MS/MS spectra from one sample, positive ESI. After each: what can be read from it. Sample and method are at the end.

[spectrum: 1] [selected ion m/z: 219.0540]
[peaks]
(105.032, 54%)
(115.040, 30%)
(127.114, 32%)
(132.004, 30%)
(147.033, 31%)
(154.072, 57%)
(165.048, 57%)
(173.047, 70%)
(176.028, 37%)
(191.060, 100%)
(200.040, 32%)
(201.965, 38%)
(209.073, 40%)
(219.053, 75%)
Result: Losses from the precursor: CO to 191.060, CH2O2 to 173.047. Eluted at 47 s.

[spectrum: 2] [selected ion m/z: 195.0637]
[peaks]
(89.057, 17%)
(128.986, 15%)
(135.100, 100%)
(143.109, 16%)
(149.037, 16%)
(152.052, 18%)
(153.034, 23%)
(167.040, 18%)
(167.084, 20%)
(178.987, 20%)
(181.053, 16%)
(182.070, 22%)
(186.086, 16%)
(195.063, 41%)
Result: Tentative composition C10H11O4+. This scan alone may not settle the call. Much of the strong signal is not assigned to this ion. Eluted at 66 s.

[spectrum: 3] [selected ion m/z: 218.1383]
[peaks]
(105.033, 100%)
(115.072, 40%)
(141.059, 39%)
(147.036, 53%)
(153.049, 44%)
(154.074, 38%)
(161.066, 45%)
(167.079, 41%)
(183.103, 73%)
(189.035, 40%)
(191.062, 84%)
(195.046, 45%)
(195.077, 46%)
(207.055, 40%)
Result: Tentative composition C10H20NO4+. This scan alone may not settle the call. Much of the strong signal is not assigned to this ion. Eluted at 74 s.

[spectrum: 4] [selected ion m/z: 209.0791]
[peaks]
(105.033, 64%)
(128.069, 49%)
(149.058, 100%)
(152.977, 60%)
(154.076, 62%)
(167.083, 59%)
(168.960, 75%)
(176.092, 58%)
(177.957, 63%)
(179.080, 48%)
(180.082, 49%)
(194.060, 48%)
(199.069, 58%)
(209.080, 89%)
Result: Tentative composition C9H14NaO4+. Another ion of the same compound would help confirm this. Much of the strong signal is not assigned to this ion. Eluted at 76 s.

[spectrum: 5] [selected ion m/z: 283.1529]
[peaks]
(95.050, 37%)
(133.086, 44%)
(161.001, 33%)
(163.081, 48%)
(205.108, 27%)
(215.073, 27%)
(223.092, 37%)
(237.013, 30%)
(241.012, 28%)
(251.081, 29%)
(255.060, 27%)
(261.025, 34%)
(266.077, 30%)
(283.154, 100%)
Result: Tentative composition C15H23O5+. Another ion of the same compound would help confirm this. Much of the strong signal is not assigned to this ion. Eluted at 129 s.

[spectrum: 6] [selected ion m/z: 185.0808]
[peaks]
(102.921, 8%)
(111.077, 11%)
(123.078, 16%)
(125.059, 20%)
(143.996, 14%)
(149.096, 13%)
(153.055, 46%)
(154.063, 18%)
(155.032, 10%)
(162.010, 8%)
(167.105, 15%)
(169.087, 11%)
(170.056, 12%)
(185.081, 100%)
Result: Ion formula C9H13O4+; adduct and structure open. Eluted at 133 s.

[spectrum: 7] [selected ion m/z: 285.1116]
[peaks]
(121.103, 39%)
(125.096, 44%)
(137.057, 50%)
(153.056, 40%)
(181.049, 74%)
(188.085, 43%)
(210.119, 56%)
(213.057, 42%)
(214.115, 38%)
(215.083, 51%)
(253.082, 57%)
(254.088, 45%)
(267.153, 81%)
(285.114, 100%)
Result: Tentative composition C17H17O4+. Another ion of the same compound would help confirm this. Much of the strong signal is not assigned to this ion. Eluted at 141 s.

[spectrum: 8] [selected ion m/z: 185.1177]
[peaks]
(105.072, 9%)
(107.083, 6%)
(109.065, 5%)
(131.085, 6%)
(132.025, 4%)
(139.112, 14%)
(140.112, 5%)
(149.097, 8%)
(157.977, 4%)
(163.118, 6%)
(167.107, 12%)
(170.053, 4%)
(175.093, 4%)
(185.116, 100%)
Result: Ion formula C10H17O3+; adduct and structure open. Eluted at 179 s.

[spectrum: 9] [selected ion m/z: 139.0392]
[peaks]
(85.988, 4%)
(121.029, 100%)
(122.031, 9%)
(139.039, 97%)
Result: Candidate ion formulas, none certain: C7H7O3+ (score 0.87, explains 28%). Top candidate: [M+H]+ of C7H6O3. Losses from the precursor: H2O to 121.029. Eluted at 180 s.

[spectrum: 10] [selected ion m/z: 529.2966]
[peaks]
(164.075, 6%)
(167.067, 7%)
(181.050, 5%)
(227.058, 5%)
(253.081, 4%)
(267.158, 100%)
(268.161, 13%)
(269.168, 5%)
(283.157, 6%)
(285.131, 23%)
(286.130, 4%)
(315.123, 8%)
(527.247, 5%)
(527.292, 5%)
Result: Candidate ion formulas, none certain: C26H45N2O7S+ (score 0.09, explains 85%). Eluted at 186 s.

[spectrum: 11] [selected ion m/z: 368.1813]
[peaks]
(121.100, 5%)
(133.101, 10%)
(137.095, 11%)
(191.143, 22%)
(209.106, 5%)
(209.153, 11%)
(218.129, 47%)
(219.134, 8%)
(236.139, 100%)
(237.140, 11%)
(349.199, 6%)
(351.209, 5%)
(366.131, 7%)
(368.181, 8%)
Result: Candidate ion formulas, none certain: C17H26N3O6+ (score 0.09, explains 79%). Losses from the precursor: C5H8O4 to 236.139. Eluted at 188 s.

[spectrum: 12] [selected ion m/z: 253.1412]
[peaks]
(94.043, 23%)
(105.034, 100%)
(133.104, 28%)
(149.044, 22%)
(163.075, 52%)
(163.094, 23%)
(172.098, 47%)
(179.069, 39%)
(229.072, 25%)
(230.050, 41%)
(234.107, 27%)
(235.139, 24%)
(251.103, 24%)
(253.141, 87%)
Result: Not annotated. Eluted at 208 s.

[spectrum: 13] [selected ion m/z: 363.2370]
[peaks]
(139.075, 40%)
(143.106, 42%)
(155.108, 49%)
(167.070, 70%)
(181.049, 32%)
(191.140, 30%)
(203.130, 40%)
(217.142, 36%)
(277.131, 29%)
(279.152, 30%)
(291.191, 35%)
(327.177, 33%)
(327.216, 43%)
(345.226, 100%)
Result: Losses from the precursor: H2O to 345.226, 2 H2O to 327.216. Low-mass fragments fit 155.108 C9H15O2+. Eluted at 229 s.

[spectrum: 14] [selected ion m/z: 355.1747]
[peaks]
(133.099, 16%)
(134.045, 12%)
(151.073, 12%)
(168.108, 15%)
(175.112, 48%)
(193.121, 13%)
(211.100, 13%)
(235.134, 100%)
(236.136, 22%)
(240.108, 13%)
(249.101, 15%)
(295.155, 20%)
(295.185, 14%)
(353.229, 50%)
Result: Losses from the precursor: C2H4O2 to 295.155, C6H10O5 to 193.121, C6H12O6 to 175.112. Eluted at 261 s.

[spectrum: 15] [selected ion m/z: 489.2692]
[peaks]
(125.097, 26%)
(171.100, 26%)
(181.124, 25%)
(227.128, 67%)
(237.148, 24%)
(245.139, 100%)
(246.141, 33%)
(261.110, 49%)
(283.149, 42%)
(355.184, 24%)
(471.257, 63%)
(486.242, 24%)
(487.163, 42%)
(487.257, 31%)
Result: The ion at 245.139 would be the monomer if this is a proton-bound dimer. Candidate ion formulas, none certain: C23H38N4NaO6+ (score 0.13, explains 90%). Losses from the precursor: H2O to 471.257. Eluted at 263 s.

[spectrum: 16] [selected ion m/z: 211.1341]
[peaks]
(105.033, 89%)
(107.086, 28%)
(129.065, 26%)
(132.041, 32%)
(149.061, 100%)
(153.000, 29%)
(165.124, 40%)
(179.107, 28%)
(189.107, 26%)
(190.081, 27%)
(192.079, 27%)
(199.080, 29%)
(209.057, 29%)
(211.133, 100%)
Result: Tentative composition C12H19O3+. Much of the strong signal is not assigned to this ion. Eluted at 274 s.

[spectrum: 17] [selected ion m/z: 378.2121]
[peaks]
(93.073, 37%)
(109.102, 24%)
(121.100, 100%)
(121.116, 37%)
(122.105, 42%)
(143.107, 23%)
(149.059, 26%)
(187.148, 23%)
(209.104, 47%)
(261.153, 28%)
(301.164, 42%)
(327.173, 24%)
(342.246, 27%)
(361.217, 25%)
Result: Low-mass fragments fit 109.102 C8H13+. Eluted at 284 s.

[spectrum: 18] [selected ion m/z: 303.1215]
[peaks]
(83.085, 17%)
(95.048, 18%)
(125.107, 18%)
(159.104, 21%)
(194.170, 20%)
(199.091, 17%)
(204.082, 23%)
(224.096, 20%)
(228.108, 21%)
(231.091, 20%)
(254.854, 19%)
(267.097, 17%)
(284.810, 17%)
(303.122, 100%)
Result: Tentative composition C15H20NaO5+. Another ion of the same compound would help confirm this. Much of the strong signal is not assigned to this ion. Eluted at 319 s.

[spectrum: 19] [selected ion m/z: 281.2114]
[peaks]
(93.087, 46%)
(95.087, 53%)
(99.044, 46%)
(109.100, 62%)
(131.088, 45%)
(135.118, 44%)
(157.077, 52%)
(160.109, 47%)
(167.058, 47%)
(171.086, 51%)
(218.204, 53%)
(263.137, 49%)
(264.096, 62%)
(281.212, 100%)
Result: Tentative composition C17H29O3+. Eluted at 325 s.

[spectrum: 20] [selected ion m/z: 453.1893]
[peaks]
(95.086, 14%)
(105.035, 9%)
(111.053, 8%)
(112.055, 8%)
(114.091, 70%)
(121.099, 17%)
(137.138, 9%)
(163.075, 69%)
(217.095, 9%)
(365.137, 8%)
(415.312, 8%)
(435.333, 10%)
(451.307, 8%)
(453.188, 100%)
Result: Low-mass fragments fit 95.086 C7H11+. Eluted at 378 s.

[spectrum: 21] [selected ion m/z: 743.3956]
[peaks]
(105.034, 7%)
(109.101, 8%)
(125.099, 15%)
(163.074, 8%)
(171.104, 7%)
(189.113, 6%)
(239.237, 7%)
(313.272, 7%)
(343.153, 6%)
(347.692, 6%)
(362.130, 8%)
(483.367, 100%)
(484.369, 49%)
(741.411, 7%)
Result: Probably PI 25:1;O2, C34H63O15P, as [M+H]+. Eluted at 379 s.
Peak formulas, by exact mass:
  105.034 = C7H5O+
  109.101 = C8H13+
  163.074 = C10H11O2+
  189.113 = C9H17O4+
  239.237 = C16H31O+
  313.272 = C19H37O3+
  483.367 = C28H51O6+

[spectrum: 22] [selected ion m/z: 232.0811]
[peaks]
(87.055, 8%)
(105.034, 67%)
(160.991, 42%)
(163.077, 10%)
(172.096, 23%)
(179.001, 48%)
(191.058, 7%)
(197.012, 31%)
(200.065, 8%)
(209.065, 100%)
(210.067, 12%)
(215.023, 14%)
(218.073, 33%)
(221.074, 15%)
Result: Low-mass fragments fit 87.055 C3H7N2O+. Eluted at 383 s.

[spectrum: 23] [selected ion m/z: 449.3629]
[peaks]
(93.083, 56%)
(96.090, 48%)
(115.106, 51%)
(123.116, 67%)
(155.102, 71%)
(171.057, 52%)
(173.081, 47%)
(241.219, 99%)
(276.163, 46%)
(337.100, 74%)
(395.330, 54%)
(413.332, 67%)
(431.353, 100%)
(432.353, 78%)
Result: Tentative composition C28H49O4+. Much of the strong signal is not assigned to this ion. Eluted at 391 s.

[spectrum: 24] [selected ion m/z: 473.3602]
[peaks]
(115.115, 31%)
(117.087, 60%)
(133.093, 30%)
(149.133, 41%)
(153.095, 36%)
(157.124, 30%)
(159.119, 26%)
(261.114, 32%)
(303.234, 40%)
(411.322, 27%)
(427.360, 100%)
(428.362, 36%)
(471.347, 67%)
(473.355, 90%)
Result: Low-mass fragments fit 157.124 C9H17O2+, 149.133 C11H17+. Eluted at 488 s.

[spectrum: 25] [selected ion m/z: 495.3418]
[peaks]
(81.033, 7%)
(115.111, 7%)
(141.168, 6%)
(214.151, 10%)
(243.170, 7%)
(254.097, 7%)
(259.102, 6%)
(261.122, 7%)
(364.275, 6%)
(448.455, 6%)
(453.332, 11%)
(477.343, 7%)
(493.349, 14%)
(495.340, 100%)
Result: Tentative composition C30H48NaO4+. Another ion of the same compound would help confirm this. Eluted at 490 s.

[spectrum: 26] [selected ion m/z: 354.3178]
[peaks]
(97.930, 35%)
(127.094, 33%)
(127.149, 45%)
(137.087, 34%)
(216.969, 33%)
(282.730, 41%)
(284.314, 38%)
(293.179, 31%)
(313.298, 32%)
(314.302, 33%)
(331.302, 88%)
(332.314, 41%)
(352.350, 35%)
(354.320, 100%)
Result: Low-mass fragments fit 127.149 C9H19+. Eluted at 507 s.

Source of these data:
Organism or sample type: Homo sapiens
Acquired on: maXis (Bruker Daltonics maXis series)
Preparation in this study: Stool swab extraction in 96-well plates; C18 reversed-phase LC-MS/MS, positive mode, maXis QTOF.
Material: human stool
Project: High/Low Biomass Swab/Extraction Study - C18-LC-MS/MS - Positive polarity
